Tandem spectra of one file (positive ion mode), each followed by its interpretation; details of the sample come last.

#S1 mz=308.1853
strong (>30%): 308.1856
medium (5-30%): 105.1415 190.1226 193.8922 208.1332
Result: Likely formula C17H25NO4 ([M+H]+, ion C17H26NO4+). tR 152 s.
Structure candidates for C17H25NO4 [M+H]+, most likely first: 0.24 CC(C)(C)OC(=O)N1CC(OCc2ccccc2)CC1CO; 0.76 none of these
Peak assignments: 308.1856 C17H26NO4+ (precursor); 208.1332 C12H18NO2+; 190.1226 C12H16NO+

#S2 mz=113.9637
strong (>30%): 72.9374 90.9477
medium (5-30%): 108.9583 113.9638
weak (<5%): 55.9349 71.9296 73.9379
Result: Probably not a sample metabolite as such: iron adduct ion, FeC2H4NO+. tR 154 s.

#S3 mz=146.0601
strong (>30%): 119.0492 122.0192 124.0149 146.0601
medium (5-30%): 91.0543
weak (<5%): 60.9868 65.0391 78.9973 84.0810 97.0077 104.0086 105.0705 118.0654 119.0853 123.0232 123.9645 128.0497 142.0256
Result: Ion formula C9H8NO+; adduct and structure open. tR 156 s.

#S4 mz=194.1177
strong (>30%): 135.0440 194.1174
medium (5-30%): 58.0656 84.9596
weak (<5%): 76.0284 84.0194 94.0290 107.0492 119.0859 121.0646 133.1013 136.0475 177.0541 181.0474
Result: Tentatively (4-carboxyphenyl)methyl-trimethylazanium, C[N+](C)(C)Cc1ccc(C(=O)O)cc1 (C11H16NO2, [M]+). tR 156 s.
Structure candidates for C11H16NO2 [M]+, most likely first: 0.56 (4-carboxyphenyl)methyl-trimethylazanium, C[N+](C)(C)Cc1ccc(C(=O)O)cc1; 0.06 (3-carboxyphenyl)methyl-trimethylazanium, C[N+](C)(C)Cc1cccc(C(=O)O)c1; 0.38 none of these
Peak assignments: 194.1174 C11H16NO2+ (precursor); 135.0440 C8H7O2+ loss of C3H9N; 107.0492 C7H7O+ loss of C4H9NO; 58.0656 C3H8N+

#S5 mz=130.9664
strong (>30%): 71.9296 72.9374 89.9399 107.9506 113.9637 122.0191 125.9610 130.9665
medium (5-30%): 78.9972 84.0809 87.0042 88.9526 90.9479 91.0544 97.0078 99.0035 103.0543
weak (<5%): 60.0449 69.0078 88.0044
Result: Probably not a sample metabolite as such: iron adduct ion, FeC2H5NO2+. tR 157 s.

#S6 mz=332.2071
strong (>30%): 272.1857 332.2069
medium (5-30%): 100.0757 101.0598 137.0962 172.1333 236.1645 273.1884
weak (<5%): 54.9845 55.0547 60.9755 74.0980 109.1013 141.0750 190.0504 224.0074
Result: Likely formula C16H29NO6 ([M+H]+, ion C16H30NO6+). tR 159 s.
Peak assignments: 332.2069 C16H30NO6+ (precursor); 272.1857 C14H26NO4+ loss of C2H4O2; 236.1645 C14H22NO2+ loss of C2H8O4; 172.1333 C9H18NO2+; 137.0962 C9H13O+; 101.0598 C5H9O2+; 100.0757 C5H10NO+; 55.0547 C4H7+

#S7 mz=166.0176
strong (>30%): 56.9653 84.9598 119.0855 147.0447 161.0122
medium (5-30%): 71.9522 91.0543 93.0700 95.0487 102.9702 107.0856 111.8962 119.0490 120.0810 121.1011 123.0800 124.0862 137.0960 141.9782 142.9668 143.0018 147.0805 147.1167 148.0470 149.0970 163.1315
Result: Probably not a sample metabolite as such: calcium adduct ion, CaC6H8NO2+. tR 160 s.

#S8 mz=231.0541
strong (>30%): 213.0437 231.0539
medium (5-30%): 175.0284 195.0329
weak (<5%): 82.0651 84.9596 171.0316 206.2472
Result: Likely metal adduct ion. tR 160 s.

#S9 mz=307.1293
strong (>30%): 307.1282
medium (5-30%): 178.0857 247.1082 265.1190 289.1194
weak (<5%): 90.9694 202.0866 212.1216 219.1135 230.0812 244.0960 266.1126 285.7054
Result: Likely formula C15H18N2O5 ([M+H]+, ion C15H19N2O5+). tR 162 s.
Peak assignments: 307.1282 C15H19N2O5+ (precursor); 289.1194 C15H17N2O4+ loss of H2O; 265.1190 C13H17N2O4+ loss of C2H2O; 247.1082 C13H15N2O3+ loss of C2H4O2; 230.0812 C13H12NO3+ loss of C2H7NO2; 219.1135 C12H15N2O2+ loss of C3H4O3; 202.0866 C12H12NO2+; 178.0857 C10H12NO2+

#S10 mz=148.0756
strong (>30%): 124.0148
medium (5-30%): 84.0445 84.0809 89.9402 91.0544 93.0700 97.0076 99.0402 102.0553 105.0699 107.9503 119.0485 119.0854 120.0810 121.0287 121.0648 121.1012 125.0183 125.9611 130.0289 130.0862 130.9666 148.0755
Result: Ion formula probably C9H10NO+. Much of the strong signal is not assigned to this ion. tR 166 s.

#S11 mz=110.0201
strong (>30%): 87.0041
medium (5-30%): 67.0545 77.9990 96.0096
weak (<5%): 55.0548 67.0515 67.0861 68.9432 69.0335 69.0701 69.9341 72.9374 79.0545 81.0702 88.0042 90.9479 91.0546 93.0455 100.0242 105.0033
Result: Probably not a sample metabolite as such: magnesium adduct ion, MgC2H4N3O+. A better scan would help confirm this. tR 167 s.

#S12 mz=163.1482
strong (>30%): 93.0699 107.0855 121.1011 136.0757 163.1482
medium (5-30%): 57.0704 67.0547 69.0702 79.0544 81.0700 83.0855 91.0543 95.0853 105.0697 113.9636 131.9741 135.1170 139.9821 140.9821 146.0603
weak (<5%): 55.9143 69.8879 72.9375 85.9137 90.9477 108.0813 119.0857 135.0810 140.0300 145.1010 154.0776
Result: Ion formula C12H19+; adduct and structure open. tR 168 s.
Peak assignments: 163.1482 C12H19+ (precursor); 135.1170 C10H15+ loss of C2H4; 121.1011 C9H13+ loss of C3H6; 119.0857 C9H11+ loss of C3H8; 107.0855 C8H11+ loss of C4H8; 105.0697 C8H9+ loss of C4H10; 95.0853 C7H11+ loss of C5H8; 93.0699 C7H9+ loss of C5H10; 91.0543 C7H7+ loss of C5H12; 83.0855 C6H11+ loss of C6H8; 81.0700 C6H9+ loss of C6H10; 79.0544 C6H7+ loss of C6H12; 69.0702 C5H9+ loss of C7H10; 67.0547 C5H7+ loss of C7H12; 57.0704 C4H9+

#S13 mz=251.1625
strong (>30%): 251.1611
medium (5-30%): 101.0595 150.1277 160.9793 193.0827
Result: Ion formula probably C13H24NaO3+. A better scan would help confirm this. tR 170 s.

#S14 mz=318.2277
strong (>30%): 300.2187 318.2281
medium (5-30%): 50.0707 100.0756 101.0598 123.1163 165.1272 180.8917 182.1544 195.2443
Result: Ion formula probably C16H32NO5+. tR 172 s.

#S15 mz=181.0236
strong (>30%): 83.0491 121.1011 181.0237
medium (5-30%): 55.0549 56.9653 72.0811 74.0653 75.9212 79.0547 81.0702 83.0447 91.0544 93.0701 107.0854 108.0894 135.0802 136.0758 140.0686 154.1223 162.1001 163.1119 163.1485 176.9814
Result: No confident match or formula. tR 173 s.

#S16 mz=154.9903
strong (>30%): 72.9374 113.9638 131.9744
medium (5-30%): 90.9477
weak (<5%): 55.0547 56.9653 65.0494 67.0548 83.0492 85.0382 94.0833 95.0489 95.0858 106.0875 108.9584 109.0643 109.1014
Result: Likely inorganic or metal-containing ion. tR 173 s.

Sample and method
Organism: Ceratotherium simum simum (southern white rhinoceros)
Acquired on: Q Exactive
This injection: latitude and longitude as deposited: 32.88 N, 117.23 W; setting: zoo; method: C18 reverse phase, positive ESI, Q Exactive; sex: female; health: healthy; material: feces; extract: methanol-water (1:1)
Study: SD Zoo - Rhino fecal samples 2019
